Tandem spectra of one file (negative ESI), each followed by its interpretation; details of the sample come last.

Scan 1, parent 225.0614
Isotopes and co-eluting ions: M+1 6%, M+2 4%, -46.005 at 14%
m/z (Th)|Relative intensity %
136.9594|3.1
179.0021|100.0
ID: Best ion formula, uncertain: C7H13O8-. Another ion of the same compound would help confirm this. Some main peaks are unassigned, so the spectrum may be mixed. tR 20.9 min. CE 35.

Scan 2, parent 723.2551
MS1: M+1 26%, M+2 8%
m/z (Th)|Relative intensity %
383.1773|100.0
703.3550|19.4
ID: Tentative formulas, best first: C40H39N2O11-, score 0.20. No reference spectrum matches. tR 20.9 min. CE 35.

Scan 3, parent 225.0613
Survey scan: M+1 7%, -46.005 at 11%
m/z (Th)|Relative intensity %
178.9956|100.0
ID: Best ion formula, uncertain: C7H13O8-. Another ion of the same compound would help confirm this. Some main peaks are unassigned, so the spectrum may be mixed. tR 20.9 min. CE 35.

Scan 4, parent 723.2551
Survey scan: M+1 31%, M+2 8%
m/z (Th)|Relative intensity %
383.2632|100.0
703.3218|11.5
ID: Tentative formulas, best first: C40H39N2O11-, score 0.16. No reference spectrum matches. tR 20.9 min. CE 35.

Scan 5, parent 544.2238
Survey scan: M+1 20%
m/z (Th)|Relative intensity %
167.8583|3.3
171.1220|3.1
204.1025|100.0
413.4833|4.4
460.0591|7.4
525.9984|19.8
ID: Tentative formulas, best first: C29H33F3N3O2S-, score 0.29. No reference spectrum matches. tR 20.9 min. CE 35.

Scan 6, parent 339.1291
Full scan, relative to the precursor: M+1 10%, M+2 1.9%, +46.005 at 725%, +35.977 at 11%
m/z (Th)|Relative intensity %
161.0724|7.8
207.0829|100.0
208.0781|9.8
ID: Tentative formulas, best first: C18H19N4OS-, score 0.08. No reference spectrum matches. tR 21.1 min. CE 35.

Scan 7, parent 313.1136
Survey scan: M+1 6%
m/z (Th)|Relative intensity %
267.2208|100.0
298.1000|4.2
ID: Best ion formula, uncertain: C11H21O10-. Another ion of the same compound would help confirm this. Some main peaks are unassigned, so the spectrum may be mixed. tR 21.2 min. CE 35.

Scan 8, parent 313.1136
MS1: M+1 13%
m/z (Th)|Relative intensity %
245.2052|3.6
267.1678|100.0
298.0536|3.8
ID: Best ion formula, uncertain: C11H21O10-. Another ion of the same compound would help confirm this. Some main peaks are unassigned, so the spectrum may be mixed. tR 21.3 min. CE 35.

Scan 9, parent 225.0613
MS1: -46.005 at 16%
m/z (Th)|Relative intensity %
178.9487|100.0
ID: The ion is C7H13O8-. This scan alone may not settle the call. Some main peaks are unassigned, so the spectrum may be mixed. tR 21.4 min. CE 35.

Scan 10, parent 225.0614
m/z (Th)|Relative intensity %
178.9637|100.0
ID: The ion is C7H13O8-. This scan alone may not settle the call. Some main peaks are unassigned, so the spectrum may be mixed. The spectrum may be mixed. tR 21.6 min. CE 35.

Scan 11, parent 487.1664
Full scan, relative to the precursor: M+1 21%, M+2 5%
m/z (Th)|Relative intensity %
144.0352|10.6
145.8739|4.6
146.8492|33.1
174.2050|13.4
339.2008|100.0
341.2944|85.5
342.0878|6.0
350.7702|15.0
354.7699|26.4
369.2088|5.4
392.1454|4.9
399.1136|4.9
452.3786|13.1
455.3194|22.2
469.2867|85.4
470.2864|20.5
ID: Best ion formula, uncertain: C18H31O15-. This scan alone may not settle the call. Some main peaks are unassigned, so the spectrum may be mixed. tR 21.6 min. CE 35.

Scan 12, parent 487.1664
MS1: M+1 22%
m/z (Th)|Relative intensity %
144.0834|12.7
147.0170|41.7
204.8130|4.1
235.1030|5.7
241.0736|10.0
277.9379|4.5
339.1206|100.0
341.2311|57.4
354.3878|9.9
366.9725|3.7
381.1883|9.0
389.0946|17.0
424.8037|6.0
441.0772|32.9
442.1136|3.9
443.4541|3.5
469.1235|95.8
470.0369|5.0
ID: Best ion formula, uncertain: C18H31O15-. This scan alone may not settle the call. Some main peaks are unassigned, so the spectrum may be mixed. tR 21.6 min. CE 35.

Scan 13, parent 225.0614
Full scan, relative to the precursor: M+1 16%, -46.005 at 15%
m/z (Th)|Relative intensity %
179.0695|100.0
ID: The ion is C7H13O8-. This scan alone may not settle the call. Some main peaks are unassigned, so the spectrum may be mixed. tR 21.9 min. CE 35.

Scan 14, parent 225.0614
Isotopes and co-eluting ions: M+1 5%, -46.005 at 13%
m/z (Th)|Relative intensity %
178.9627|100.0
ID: The ion is C7H13O8-. This scan alone may not settle the call. Some main peaks are unassigned, so the spectrum may be mixed. tR 22.0 min. CE 35.

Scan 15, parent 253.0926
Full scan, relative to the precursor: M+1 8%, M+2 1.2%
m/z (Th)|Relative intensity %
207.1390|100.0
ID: Best ion formula, uncertain: C9H17O8-. This scan alone may not settle the call. Some main peaks are unassigned, so the spectrum may be mixed. tR 22.1 min. CE 35.

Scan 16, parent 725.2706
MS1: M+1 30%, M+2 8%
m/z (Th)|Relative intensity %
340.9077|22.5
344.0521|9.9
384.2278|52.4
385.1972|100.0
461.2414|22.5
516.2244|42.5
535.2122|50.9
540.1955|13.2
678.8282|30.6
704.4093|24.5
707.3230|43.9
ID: Tentative formulas, best first: C40H41N2O11-, score 0.16. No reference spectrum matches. tR 22.1 min. CE 35.

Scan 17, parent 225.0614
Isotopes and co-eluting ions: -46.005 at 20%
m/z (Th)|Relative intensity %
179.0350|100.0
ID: The ion is C7H13O8-. This scan alone may not settle the call. Some main peaks are unassigned, so the spectrum may be mixed. tR 22.4 min. CE 35.

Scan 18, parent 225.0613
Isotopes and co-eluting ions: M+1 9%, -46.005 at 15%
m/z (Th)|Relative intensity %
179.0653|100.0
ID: Best ion formula, uncertain: C7H13O8-. This scan alone may not settle the call. Some main peaks are unassigned, so the spectrum may be mixed. tR 22.4 min. CE 35.

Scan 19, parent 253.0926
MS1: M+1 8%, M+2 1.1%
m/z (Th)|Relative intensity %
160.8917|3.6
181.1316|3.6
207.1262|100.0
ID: Best ion formula, uncertain: C9H17O8-. Some main peaks are unassigned, so the spectrum may be mixed. tR 22.5 min. CE 35.

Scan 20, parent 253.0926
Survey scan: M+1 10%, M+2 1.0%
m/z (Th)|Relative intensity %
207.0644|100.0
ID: The ion is C9H17O8-. This scan alone may not settle the call. Some main peaks are unassigned, so the spectrum may be mixed. tR 22.5 min. CE 35.

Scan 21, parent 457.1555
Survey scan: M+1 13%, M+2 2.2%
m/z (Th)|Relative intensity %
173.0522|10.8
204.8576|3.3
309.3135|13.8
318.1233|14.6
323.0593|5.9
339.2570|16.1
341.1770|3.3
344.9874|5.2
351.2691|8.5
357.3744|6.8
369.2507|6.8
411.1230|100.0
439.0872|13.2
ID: Tentative formulas, best first: C23H26FN4OS2-, score 0.09. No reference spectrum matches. tR 22.7 min. CE 35.

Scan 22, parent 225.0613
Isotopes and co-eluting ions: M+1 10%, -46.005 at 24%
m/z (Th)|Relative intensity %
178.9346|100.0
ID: Best ion formula, uncertain: C7H13O8-. This scan alone may not settle the call. Some main peaks are unassigned, so the spectrum may be mixed. tR 22.8 min. CE 35.

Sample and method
Listed for the study as a whole: Petroselinum crispum, blank sample
Mass spectrometer: LTQ-FT (Thermo Fisher Scientific)
This injection: organism: Petroselinum crispum; treatment: cultivation shelf grown; cultivar: Paramount; tissue: shoot
Project: LC-MS analysis of parsley
